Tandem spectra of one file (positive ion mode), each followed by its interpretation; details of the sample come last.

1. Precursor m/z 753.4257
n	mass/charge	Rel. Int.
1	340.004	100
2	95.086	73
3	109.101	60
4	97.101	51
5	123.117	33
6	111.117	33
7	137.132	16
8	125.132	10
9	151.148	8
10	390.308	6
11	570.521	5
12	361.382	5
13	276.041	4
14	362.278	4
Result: Small ions: 151.148 C11H19+, 137.132 C10H17+, 125.132 C9H17+, 123.117 C9H15+, 111.117 C8H15+, 109.101 C8H13+, 97.101 C7H13+, 95.086 C7H11+. RT 3839 s.

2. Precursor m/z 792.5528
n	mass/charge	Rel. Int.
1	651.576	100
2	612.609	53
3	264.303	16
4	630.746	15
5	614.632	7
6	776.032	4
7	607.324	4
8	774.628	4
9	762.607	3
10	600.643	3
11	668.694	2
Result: The ion is C45H79NO8P+. This scan alone may not settle the call. RT 3841 s.

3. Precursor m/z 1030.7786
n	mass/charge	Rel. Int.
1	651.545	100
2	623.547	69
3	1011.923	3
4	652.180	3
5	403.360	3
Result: Tentative composition C61H109NO9P+. This scan alone may not settle the call. RT 3848 s.
Peaks:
651.545 C40H76O4P+
Structure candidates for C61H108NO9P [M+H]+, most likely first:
CCC=CCC=CCC=CCCCCCCCCCC(=O)OCC(COP(=O)(O)OCCNC(=O)CCCCCCCCCCCCCCC)OC(=O)CCCCCCCCCC=CCC=CCC=CCC, p=6%
CCC=CCC=CCC=CCC=CCC=CCC=CCCCCCCCCCCCCCCCCC(=O)OCC(COP(=O)(O)OCCNC(=O)CCCCCCCCCCCCCCC)OC(=O)CCC, p=3%
CCC=CCC=CCC=CCCCCCCCCCC(=O)OC(COC(=O)CCCCCCC=CCC=CCC=CCCCCC)COP(=O)(O)OCCNC(=O)CCCCCCCCCCCCCCC, p=3%
none of these, p=88%

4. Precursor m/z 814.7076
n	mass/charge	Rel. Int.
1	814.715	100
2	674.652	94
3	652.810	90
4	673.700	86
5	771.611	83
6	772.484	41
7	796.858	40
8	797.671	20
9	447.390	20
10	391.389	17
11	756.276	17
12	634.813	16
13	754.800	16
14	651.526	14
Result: Tentative composition C48H96NO8+. This scan alone may not settle the call. RT 3855 s.

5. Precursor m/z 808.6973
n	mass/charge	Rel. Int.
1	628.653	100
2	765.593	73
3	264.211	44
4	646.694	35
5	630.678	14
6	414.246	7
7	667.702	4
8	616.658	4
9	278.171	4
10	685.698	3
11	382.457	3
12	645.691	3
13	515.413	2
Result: The ion is C49H94NO7+. This scan alone may not settle the call. RT 3856 s.

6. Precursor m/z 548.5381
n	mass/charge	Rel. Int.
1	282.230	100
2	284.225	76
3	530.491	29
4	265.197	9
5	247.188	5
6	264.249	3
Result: The ion is C36H70NO2+. This scan alone may not settle the call. Some main peaks are unassigned, so the spectrum may be mixed. RT 3869 s.

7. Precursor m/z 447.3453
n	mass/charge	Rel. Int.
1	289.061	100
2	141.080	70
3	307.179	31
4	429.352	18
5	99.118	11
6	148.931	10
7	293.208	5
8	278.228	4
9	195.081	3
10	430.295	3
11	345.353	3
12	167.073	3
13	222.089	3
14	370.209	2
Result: Tentative composition C28H47O4+. This scan alone may not settle the call. Some main peaks are unassigned, so the spectrum may be mixed. RT 3870 s.

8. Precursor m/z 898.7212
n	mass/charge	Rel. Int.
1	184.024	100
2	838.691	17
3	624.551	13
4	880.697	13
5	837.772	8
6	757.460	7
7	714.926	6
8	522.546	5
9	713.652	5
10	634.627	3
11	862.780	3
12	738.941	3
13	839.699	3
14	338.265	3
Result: Tentatively the lipid PC 44:2 (C52H100NO8P, [M+H]+). This scan alone may not settle the call. RT 3871 s.
Peaks:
184.024 C7H6NO5+

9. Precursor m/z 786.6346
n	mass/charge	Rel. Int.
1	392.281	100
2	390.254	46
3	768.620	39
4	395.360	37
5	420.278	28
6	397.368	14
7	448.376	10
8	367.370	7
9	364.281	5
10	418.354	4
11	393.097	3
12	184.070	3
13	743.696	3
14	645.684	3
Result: Tentative composition C45H89NO7P+. RT 3873 s.

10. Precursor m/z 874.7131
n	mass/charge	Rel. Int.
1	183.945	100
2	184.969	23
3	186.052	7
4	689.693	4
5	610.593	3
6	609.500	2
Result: Tentative composition C50H99NO8P+. The selected precursor is its M+2 isotope peak. RT 3873 s.

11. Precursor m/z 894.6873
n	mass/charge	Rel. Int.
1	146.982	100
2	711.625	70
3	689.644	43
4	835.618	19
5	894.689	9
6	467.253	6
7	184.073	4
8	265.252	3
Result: Likely the lipid PC 42:1 (C50H98NO8P, [M+Na]+). Another ion of the same compound would help confirm this. RT 3879 s.
Peaks:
146.982 C2H5NaO4P+
835.618 C47H89NaO8P+ (C3H9N lost)
894.689 C50H98NNaO8P+ (precursor)

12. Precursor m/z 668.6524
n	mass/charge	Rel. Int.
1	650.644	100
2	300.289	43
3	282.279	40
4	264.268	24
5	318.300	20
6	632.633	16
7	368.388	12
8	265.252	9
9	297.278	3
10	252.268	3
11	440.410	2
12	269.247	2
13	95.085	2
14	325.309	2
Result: Tentatively the lipid Cer 42:0;O3 (C42H85NO4, [M+H]+). RT 3881 s.
Peaks:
264.268 C18H34N+
265.252 C18H33O+
282.279 C18H36NO+
300.289 C18H38NO2+
318.300 C18H40NO3+
368.388 C24H50NO+
632.633 C42H82NO2+ (2 H2O lost)
650.644 C42H84NO3+ (H2O lost)

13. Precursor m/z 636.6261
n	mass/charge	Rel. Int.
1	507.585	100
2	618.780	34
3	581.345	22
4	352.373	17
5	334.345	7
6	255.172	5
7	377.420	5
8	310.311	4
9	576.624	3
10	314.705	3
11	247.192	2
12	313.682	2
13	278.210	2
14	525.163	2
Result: Tentative composition C41H82NO3+. RT 3883 s.
Peaks:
310.311 C20H40NO+
334.345 C23H44N+
507.585 C36H75+ (C5H7NO3 lost)

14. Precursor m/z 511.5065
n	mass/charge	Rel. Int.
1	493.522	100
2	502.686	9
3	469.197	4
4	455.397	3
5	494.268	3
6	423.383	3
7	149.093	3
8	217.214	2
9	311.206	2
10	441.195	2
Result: Tentative composition C33H67O3+. This scan alone may not settle the call. Some main peaks are unassigned, so the spectrum may be mixed. RT 3887 s.

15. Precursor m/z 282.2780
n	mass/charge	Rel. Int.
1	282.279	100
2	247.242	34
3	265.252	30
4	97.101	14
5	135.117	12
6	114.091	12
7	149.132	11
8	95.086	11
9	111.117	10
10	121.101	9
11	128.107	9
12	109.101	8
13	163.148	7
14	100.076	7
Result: Tentatively the lipid FA 18:1 amide (C18H35NO, [M+H]+). RT 3887 s.
Peaks:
95.086 C7H11+ (C11H25NO lost)
97.101 C7H13+ (C11H23NO lost)
100.076 C5H10NO+ (C13H26 lost)
109.101 C8H13+ (C10H23NO lost)
111.117 C8H15+ (C10H21NO lost)
114.091 C6H12NO+ (C12H24 lost)
121.101 C9H13+ (C9H23NO lost)
128.107 C7H14NO+ (C11H22 lost)
135.117 C10H15+ (C8H21NO lost)
149.132 C11H17+ (C7H19NO lost)
247.242 C18H31+ (H2O + NH3 lost)
265.252 C18H33O+ (NH3 lost)
282.279 C18H36NO+ (precursor)

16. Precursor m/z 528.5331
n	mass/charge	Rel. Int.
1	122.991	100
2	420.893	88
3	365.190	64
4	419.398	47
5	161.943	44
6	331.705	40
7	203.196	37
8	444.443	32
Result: Tentative composition C33H70NO3+. This scan alone may not settle the call. RT 3889 s.

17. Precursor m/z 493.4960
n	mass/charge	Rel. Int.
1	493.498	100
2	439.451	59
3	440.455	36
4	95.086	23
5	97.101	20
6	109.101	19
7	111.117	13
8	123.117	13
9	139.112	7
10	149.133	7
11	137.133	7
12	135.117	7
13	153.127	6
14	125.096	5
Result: Tentative composition C33H65O2+. Another ion of the same compound would help confirm this. RT 3890 s.
Peaks:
95.086 C7H11+
97.101 C7H13+
109.101 C8H13+
111.117 C8H15+
123.117 C9H15+
125.096 C8H13O+
135.117 C10H15+
137.133 C10H17+
139.112 C9H15O+
149.133 C11H17+
153.127 C10H17O+
439.451 C29H59O2+ (C4H6 lost)
493.498 C33H65O2+ (precursor)

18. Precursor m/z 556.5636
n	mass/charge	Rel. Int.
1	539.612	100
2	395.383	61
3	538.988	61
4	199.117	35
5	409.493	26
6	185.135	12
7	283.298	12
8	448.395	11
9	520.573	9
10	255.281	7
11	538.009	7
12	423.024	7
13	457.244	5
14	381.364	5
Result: Tentative composition C35H74NO3+. Some main peaks are unassigned, so the spectrum may be mixed. RT 3892 s.

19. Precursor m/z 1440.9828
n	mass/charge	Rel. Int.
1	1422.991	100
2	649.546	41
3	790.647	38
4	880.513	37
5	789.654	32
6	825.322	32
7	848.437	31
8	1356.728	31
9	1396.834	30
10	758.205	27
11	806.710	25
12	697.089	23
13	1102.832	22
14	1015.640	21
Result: Tentative composition C79H144NO17P2+. Some main peaks are unassigned, so the spectrum may be mixed. RT 3897 s.

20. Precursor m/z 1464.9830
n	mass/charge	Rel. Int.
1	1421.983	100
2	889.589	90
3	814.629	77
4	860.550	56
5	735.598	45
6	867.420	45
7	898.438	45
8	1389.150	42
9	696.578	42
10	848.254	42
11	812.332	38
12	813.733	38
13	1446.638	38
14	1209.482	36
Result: Tentative composition C81H144NO17P2+. Some main peaks are unassigned, so the spectrum may be mixed. RT 3898 s.

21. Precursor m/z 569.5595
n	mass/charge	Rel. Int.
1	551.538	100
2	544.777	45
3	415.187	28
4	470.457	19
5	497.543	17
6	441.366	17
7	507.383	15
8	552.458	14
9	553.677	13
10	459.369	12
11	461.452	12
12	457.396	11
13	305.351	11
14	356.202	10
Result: Tentative composition C35H73N2O3+. Another ion of the same compound would help confirm this. RT 3898 s.

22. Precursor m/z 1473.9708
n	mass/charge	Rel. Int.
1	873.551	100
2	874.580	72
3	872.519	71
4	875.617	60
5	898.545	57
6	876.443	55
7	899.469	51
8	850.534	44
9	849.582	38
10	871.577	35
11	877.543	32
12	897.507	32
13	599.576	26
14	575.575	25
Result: Tentative composition C81H144NaO17P2+. This scan alone may not settle the call. Some main peaks are unassigned, so the spectrum may be mixed. RT 3902 s.

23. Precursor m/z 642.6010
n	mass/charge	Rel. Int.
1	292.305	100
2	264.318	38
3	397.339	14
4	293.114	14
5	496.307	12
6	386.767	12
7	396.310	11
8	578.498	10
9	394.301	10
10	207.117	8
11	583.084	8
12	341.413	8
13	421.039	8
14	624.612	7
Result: Tentative composition C39H80NO5+. RT 3904 s.

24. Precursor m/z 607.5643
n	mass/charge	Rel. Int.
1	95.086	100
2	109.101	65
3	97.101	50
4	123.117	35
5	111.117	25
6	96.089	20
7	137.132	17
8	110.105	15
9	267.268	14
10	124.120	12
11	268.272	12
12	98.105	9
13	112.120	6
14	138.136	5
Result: The ion is C39H75O4+. RT 3905 s.
Peaks:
95.086 C7H11+
97.101 C7H13+
109.101 C8H13+
111.117 C8H15+
123.117 C9H15+
137.132 C10H17+
267.268 C18H35O+

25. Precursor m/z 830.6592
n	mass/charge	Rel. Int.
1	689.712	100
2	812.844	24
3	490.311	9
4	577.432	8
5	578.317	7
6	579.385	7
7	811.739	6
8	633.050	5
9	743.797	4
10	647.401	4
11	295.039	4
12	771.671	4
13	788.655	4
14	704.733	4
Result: Tentative composition C47H93NO8P+. Some main peaks are unassigned, so the spectrum may be mixed. RT 3907 s.

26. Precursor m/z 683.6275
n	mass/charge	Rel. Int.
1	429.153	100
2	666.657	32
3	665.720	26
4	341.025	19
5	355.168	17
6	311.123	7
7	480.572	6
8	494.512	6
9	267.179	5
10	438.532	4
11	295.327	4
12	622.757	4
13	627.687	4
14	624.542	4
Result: Tentative composition C41H83N2O5+. Another ion of the same compound would help confirm this. Some main peaks are unassigned, so the spectrum may be mixed. RT 3909 s.

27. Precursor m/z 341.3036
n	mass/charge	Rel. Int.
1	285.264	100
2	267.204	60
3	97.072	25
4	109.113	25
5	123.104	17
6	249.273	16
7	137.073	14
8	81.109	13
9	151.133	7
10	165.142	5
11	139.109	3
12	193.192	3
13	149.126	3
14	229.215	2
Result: Tentative composition C21H41O3+. This scan alone may not settle the call. Some main peaks are unassigned, so the spectrum may be mixed. RT 3910 s.

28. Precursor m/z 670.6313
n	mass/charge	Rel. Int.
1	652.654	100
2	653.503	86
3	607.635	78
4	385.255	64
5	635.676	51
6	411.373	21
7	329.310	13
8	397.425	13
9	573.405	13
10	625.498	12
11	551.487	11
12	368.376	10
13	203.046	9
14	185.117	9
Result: Tentative composition C41H84NO5+. This scan alone may not settle the call. RT 3910 s.

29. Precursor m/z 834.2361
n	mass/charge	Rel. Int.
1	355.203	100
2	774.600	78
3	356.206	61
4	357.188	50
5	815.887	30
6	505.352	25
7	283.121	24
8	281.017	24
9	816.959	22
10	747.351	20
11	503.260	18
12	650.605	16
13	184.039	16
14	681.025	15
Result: Likely siloxane background ion. This scan alone may not settle the call. RT 3918 s.

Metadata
Sample origin: Mus musculus
Acquired on: LTQ Orbitrap Velos
This injection: extract: MPLEx chloroform/methanol, lipid phase; method: LC-MS/MS lipidomics, positive mode, C18 150 mm; time: 6 days; treatment: West Nile virus E218A mutant; material: brain cortex; strain: C57BL/6J
Title: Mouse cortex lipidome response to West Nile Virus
Tags: omics, lipidomics, WNV
